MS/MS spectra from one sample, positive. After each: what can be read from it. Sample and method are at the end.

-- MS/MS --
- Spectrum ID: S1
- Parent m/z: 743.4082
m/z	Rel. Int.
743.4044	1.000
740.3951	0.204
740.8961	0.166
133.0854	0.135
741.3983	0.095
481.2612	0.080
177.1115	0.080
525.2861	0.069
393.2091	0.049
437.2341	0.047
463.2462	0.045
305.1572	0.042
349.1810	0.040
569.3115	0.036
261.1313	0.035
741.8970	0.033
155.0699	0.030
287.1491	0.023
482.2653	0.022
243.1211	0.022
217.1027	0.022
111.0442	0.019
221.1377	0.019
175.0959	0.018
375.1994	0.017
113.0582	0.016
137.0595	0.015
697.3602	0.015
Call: Small ions: 155.0699 C8H11O3+, 111.0442 C6H7O2+. Elutes at 305 s.

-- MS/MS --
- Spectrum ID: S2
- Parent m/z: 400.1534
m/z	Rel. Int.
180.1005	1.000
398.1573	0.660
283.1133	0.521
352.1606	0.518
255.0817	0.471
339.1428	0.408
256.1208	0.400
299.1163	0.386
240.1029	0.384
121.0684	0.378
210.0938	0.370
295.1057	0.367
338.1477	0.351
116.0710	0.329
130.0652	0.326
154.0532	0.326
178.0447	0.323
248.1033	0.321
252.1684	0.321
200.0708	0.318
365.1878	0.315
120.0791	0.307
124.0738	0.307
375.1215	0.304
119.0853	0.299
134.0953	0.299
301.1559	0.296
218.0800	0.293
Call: Composition C25H22NO4+; not identified further. Another ion of the same compound would help confirm this. Much of the strong signal is not assigned to this ion. Elutes at 300 s.

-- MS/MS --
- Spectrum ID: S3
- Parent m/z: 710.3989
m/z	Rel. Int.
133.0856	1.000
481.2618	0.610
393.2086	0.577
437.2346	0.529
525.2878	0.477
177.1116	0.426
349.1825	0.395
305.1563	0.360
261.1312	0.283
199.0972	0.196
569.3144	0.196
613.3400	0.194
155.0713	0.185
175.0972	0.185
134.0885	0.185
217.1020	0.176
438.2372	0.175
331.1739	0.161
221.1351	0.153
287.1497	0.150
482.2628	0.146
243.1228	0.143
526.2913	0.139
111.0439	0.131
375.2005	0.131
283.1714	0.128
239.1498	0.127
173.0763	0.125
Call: Small ions: 111.0439 C6H7O2+. Elutes at 302 s.

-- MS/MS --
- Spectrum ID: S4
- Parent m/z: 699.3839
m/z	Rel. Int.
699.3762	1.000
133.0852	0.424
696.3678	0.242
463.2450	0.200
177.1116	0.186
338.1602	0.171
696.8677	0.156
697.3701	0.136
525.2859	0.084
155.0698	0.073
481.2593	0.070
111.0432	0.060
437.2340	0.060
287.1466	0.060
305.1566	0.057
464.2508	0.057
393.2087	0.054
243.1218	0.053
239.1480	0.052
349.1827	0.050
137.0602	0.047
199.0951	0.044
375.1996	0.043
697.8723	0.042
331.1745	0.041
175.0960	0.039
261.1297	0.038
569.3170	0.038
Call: Small ions: 137.0602 C8H9O2+. Elutes at 301 s.

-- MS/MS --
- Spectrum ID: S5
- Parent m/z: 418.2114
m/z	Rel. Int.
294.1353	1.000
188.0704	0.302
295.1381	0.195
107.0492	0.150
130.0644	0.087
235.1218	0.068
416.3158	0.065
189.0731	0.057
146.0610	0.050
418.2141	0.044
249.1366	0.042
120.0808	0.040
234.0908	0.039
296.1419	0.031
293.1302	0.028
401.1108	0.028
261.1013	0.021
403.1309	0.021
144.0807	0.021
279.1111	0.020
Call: Small ions: 130.0644 C9H8N+, 107.0492 C7H7O+. Elutes at 304 s.

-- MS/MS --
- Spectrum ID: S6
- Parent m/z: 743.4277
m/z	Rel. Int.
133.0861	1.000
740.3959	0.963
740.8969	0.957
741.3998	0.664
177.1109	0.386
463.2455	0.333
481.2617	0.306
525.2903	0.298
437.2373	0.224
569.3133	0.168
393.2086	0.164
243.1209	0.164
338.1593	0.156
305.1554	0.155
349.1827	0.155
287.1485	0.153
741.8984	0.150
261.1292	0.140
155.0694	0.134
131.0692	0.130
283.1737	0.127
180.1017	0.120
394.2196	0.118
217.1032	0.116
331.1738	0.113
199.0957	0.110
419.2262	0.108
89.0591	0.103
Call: Small ions: 133.0861 C6H13O3+, 89.0591 C4H9O2+. Commonly read as 133.0861 (polyethylene glycol unit), though other structures fit. Elutes at 304 s.

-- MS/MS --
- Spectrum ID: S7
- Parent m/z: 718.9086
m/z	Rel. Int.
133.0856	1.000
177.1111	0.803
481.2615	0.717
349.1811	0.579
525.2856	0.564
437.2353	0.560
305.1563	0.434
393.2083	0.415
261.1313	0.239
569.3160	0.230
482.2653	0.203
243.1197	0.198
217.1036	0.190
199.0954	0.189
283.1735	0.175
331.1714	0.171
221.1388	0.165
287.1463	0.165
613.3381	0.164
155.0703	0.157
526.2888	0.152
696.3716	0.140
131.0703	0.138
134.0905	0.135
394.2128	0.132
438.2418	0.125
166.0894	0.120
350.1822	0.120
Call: Small ions: 155.0703 C8H11O3+, 133.0856 C6H13O3+, 131.0703 C6H11O3+. Commonly read as 133.0856 (polyethylene glycol unit), though other structures fit. Elutes at 303 s.

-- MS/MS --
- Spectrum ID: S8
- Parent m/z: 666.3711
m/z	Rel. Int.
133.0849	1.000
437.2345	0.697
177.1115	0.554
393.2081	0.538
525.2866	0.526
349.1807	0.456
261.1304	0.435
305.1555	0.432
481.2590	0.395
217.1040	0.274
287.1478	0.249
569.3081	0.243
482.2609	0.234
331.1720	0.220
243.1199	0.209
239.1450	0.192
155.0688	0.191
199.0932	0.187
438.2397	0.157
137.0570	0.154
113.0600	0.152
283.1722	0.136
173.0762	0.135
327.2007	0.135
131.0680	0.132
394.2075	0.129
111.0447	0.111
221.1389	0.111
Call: Small ions: 113.0600 C6H9O2+. Elutes at 296 s.

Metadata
Organisms in the study include: Homo sapiens, Rattus norvegicus
MS platform: maXis
Preparation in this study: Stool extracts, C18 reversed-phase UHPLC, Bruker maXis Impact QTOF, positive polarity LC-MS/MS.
Material: stool
Method: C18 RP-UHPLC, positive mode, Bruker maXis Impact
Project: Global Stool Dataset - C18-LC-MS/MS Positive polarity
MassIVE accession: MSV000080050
